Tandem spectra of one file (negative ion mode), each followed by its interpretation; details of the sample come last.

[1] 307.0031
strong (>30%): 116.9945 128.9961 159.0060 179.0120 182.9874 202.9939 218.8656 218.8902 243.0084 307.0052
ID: No annotation. RT 332 s. Energy setting: 40.

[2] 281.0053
strong (>30%): 281.0037 [C8H4F7O3- (precursor)]
medium (5-30%): 128.9949 152.9959 156.9899 [C4HF4O2- loss of C4H3F3O] 157.0095 176.9964 177.0163 197.0029 218.2374 218.2646
ID: Ion formula probably C8H4F7O3-. Another ion of the same compound would help confirm this. The spectrum may be mixed. RT 329 s. Energy setting: 40.

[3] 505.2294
strong (>30%): 130.0861 [C6H12NO2-] 219.1490 [C13H19N2O-] 390.2024 505.2301 [C24H33N4O8- (precursor)]
medium (5-30%): 78.9579 119.0494 [C8H7O-] 143.1179 [C7H15N2O-] 232.1343 240.1714 259.1100
ID: Ion formula C24H33N4O8-; adduct and structure open. This scan alone may not settle the call. RT 334 s. Energy setting: 40.

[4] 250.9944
strong (>30%): 250.9938 [C7H2F7O2- (precursor)]
medium (5-30%): 116.9944 [C5F3- loss of C2H2F4O2] 126.9985 147.0052 163.0389 167.0112 182.9866 210.9814 220.9518 230.9872 [C7HF6O2- loss of HF]
ID: Ion formula probably C7H2F7O2-. The spectrum may be mixed. RT 331 s. Energy setting: 40.

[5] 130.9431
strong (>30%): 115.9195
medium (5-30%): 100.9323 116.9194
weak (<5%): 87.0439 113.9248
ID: Reads as inorganic or metal-containing ion. RT 328 s. Energy setting: 40.

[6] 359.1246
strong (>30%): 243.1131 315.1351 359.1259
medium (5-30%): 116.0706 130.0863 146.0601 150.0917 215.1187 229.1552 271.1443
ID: No annotation. The spectrum may be mixed. RT 333 s. Energy setting: 40.

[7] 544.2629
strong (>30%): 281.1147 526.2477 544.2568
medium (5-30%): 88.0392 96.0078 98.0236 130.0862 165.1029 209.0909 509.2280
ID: Neutral losses: H2O to 526.2477. RT 335 s. Energy setting: 40.

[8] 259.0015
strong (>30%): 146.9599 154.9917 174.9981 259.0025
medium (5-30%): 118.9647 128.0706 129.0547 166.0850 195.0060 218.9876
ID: Ion formula probably C6H4F7O3-. What was isolated is the M+2 isotope of that ion. RT 331 s. Energy setting: 40.

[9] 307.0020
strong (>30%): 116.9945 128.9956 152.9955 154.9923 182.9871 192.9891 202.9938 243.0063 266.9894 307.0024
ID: The ion at 152.9955 would be the monomer if this is a proton-bound dimer. RT 337 s. Energy setting: 40.

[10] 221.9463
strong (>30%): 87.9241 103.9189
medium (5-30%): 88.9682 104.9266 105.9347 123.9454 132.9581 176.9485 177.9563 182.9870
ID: Reads as inorganic or metal-containing ion. RT 333 s. Energy setting: 40.

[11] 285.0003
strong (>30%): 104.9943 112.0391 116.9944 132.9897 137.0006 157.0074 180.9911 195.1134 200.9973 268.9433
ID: Ion formula C7H4F7O4-; adduct and structure open. This scan alone may not settle the call. RT 330 s. Energy setting: 40.

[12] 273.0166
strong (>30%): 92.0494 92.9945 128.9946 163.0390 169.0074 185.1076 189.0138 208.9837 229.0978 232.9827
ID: Unknown. The spectrum may be mixed. RT 336 s. Energy setting: 40.

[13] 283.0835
strong (>30%): 265.0730 [C14H9N4O2- loss of H2O] 283.0838 [C14H11N4O3- (precursor)]
medium (5-30%): 88.0393 179.0121 212.0822 [C12H10N3O- loss of C2HNO2] 215.0819 [C12H11N2O2- loss of C2N2O] 219.2629 240.0792 241.0723 [C12H9N4O2- loss of C2H2O] 255.0882 [C13H11N4O2- loss of CO]
ID: C14H11N4O3-; most likely C14H12N4O3 as [M-H]-. No structure assigned. The spectrum may be mixed. RT 326 s. Energy setting: 40.

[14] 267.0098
strong (>30%): 99.0037 [C5HF2- loss of C2H4F4O4] 116.9945 [C5F3- loss of C2H5F3O4] 119.0100 [C5H2F3- loss of C2H3F3O4] 139.0160 142.9939 163.0008 178.9924 183.0066 203.0130 [C6H4F5O2- loss of CHFO2] 267.0118
ID: Ion formula probably C7H5F6O4-. RT 328 s. Energy setting: 40.

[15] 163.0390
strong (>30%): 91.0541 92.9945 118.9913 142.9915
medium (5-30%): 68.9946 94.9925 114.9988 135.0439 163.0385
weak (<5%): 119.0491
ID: C9H7O3-; most likely C9H8O3 as [M-H]-. No structure assigned. Much of the strong signal is not assigned to this ion. RT 334 s. Energy setting: 40.

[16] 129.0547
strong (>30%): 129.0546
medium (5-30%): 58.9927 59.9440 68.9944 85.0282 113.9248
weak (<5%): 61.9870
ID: Ion formula probably C6H9O3-. Another ion of the same compound would help confirm this. RT 330 s. Energy setting: 40.

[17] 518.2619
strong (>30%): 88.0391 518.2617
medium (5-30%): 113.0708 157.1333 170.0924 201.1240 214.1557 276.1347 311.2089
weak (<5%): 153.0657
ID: Unassigned. RT 325 s. Energy setting: 40.

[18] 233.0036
strong (>30%): 212.9972 [C7H2F5O2- loss of HF] 233.0043 [C7H3F6O2- (precursor)]
medium (5-30%): 116.9945 [C5F3- loss of C2H3F3O2] 121.0283 144.9895 164.9965 165.0182 166.9915 [C6F5- loss of CH3FO2] 172.9848 192.9911
ID: Ion formula probably C7H3F6O2-. Another ion of the same compound would help confirm this. RT 337 s. Energy setting: 40.

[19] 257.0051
strong (>30%): 104.9945 [C4F3- loss of C2H4F4O3] 128.9960 132.9893 [C5F3O- loss of CH4F4O2] 152.9962 173.0025 [C5H2F5O- loss of CH2F2O2] 193.0086 [C5H3F6O- loss of CHFO2] 213.0155 [C5H4F7O- loss of CO2] 214.0613 257.0051 [C6H4F7O3- (precursor)]
medium (5-30%): 102.9989 [C4HF2O- loss of C2H3F5O2]
ID: Ion formula probably C6H4F7O3-. RT 329 s. Energy setting: 40.

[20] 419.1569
strong (>30%): 241.0726 419.1571 [C19H23N4O7- (precursor)]
medium (5-30%): 198.0667 [C11H8N3O-] 242.0784 243.0880 [C12H11N4O2- loss of C7H12O5] 285.0991
weak (<5%): 257.1042 376.1407 377.1457 401.1465 [C19H21N4O6- loss of H2O]
ID: C19H23N4O7-; most likely C19H24N4O7 as [M-H]-. No structure assigned. Class: Pteridines and derivatives. RT 335 s. Energy setting: 40.
Candidates for C19H24N4O7 [M-H]-, with the chance of each: CC(=O)N1c2cc(C)c(C)cc2N(CC(O)C(O)C(O)CO)c2[nH]c(=O)[nH]c(=O)c21 (in silico), p=11% | Cc1cc2nc3c(=O)n(C(C)O)c(=O)nc-3n(CC(O)C(O)C(O)CO)c2cc1C, p=3% | not listed, p=86%

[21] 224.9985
strong (>30%): 92.9944 [C3F3- loss of C2H3F3O3] 111.0049 [C3H2F3O- loss of C2HF3O2] 128.9952 [C3HF4O- loss of C2H2F2O2] 142.9913 [C4F5- loss of CH3FO3] 204.9914 [C5H2F5O3- loss of HF] 224.9992 [C5H3F6O3- (precursor)]
medium (5-30%): 120.9899 [C4F3O- loss of CH3F3O2] 140.9958 [C4HF4O- loss of CH2F2O2] 156.9902 [C4HF4O2- loss of CH2F2O] 161.0026 [C4H2F5O- loss of CHFO2]
ID: Ion formula probably C5H3F6O3-. RT 327 s. Energy setting: 40.

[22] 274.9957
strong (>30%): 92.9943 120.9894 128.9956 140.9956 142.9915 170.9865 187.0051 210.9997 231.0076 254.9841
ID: Not annotated. RT 336 s. Energy setting: 40.

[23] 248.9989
strong (>30%): 112.9843 [C2F3O2- loss of C5H3F3O] 134.0459 248.9976 [C7H3F6O3- (precursor)]
medium (5-30%): 116.9944 [C5F3- loss of C2H3F3O3] 145.0090 164.9970 [C3H2F5O2- loss of C4HFO] 165.0139 [C4H3F6- loss of C3O3] 178.9950 [C6H2F3O3- loss of CHF3] 217.9684 228.9894
ID: Ion formula probably C7H3F6O3-. The spectrum may be mixed. RT 324 s. Energy setting: 40.

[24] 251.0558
strong (>30%): 91.0540 [C7H7- loss of C5H4O6] 163.0390 [C9H7O3- loss of C3H4O3]
medium (5-30%): 92.9947 116.9946 126.9991 147.0051 167.0120 182.9867 210.9810 230.9867
ID: Ion formula probably C12H11O6-. The spectrum may be mixed. RT 326 s. Energy setting: 40.
Candidates for C12H12O6 [M-H]-, with the chance of each: 4-(2,6-diformylphenyl)-3,4-dihydroxybutanoic acid, O=Cc1cccc(C=O)c1C(O)C(O)CC(=O)O, p=13% | not listed, p=87%

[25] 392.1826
strong (>30%): 116.0704 [C5H10NO2-] 392.1779 [C19H26N3O6- (precursor)]
medium (5-30%): 78.9578 101.0707 [C4H9N2O-] 118.0647 [C8H8N-] 127.0502 [C5H7N2O2-] 214.0865 [C13H12NO2- loss of C6H14N2O4] 257.0936 [C17H11N3-•] 275.1043 [C17H13N3O-•] 374.1707 [C19H24N3O5- loss of H2O]
ID: Tentatively Glu-Phe-Val, CC(C)C(NC(=O)C(Cc1ccccc1)NC(=O)C(N)CCC(=O)O)C(=O)O or a related isomer (C19H27N3O6, [M-H]-). Class: Polypeptides. RT 328 s. Energy setting: 40.
Candidates for C19H27N3O6 [M-H]-, with the chance of each: Glu-Phe-Val, CC(C)C(NC(=O)C(Cc1ccccc1)NC(=O)C(N)CCC(=O)O)C(=O)O, p=41% | not listed, p=59%

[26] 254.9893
strong (>30%): 104.9944 [C4F3- loss of C2H2F4O3] 142.9914 [C4F5- loss of C2H2F2O3] 170.9866 187.0002 190.9931 [C5HF6O- loss of CHFO2] 218.2301
medium (5-30%): 92.9945 [C3F3- loss of C3H2F4O3] 121.0283 212.0824 240.0647
ID: Ion formula probably C6H2F7O3-. The spectrum may be mixed. RT 329 s. Energy setting: 40.

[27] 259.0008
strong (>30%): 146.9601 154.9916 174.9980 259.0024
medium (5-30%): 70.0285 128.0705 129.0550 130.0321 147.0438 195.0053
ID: No confident match or formula. RT 333 s. Energy setting: 40.

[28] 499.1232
strong (>30%): 78.9578 [O3P-] 96.9683 [H2O4P-] 241.0725 401.1461 [C19H21N4O6- loss of H3PO4] 499.1227 [C19H24N4O10P- (precursor)]
medium (5-30%): 130.0862 [C6H12NO2-] 242.0787 285.0993 311.1133 358.1340
ID: Ion formula probably C19H24N4O10P-. RT 332 s. Energy setting: 40.

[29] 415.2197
strong (>30%): 78.9578 115.0860 [C5H11N2O-] 130.0860 [C6H12NO2-] 217.8299 371.2330 397.2105 415.2165 [C18H31N4O7- (precursor)]
medium (5-30%): 88.0391 [C3H6NO2-] 116.0710 [C5H10NO2-] 217.8566
ID: Ion formula C18H31N4O7-; adduct and structure open. Class: Polypeptides. This scan alone may not settle the call. The spectrum may be mixed. RT 327 s. Energy setting: 40.

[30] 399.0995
strong (>30%): 78.9579 [O3P-] 96.9684 [H2O4P-] 399.0989 [C13H24N2O8PS- (precursor)]
medium (5-30%): 357.0891 [C11H22N2O7PS- loss of C2H2O]
weak (<5%): 116.0702 171.1021
ID: Tentatively S-acetylphosphopantotheine, CC(=O)SCCNC(=O)CCNC(=O)C(O)C(C)(C)COP(=O)(O)O or a related isomer (C13H25N2O8PS, [M-H]-). Class: Carboxylic acids and derivatives. RT 330 s. Energy setting: 40.
Candidates for C13H25N2O8PS [M-H]-, with the chance of each: S-acetylphosphopantotheine, CC(=O)SCCNC(=O)CCNC(=O)C(O)C(C)(C)COP(=O)(O)O, p=38% | not listed, p=62%

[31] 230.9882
strong (>30%): 182.9867 230.9871 [C7HF6O2- (precursor)]
medium (5-30%): 116.9944 [C5F3- loss of C2HF3O2] 144.9893 147.0050 154.9911 [C5F5- loss of C2HFO2] 190.9939 210.9807 [C7F5O2- loss of HF] 211.0002
weak (<5%): 94.9924
ID: C7HF6O2-; most likely C7H2F6O2 as [M-H]-. No structure assigned. This scan alone may not settle the call. RT 330 s. Energy setting: 40.

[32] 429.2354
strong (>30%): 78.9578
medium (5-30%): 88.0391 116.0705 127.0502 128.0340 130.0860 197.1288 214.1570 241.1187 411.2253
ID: No annotation. The spectrum may be mixed. RT 327 s. Energy setting: 40.

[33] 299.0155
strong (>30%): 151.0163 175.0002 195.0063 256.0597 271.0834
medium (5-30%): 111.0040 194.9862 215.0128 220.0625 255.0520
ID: Ion formula C8H6F7O4-; adduct and structure open. This scan alone may not settle the call. RT 334 s. Energy setting: 40.

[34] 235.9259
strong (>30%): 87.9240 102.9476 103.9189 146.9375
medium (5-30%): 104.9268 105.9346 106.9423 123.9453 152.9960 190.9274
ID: Reads as inorganic or metal-containing ion. RT 325 s. Energy setting: 40.

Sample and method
Species: Edwardsiella tarda
MS platform: Agilent 6470A
This injection: material: Bacterial cells; medium: M9 minimal medium; strain: ATCC 15947; treatment: control (no arginine); time: 5 h; sample source: Wild-type
Dataset: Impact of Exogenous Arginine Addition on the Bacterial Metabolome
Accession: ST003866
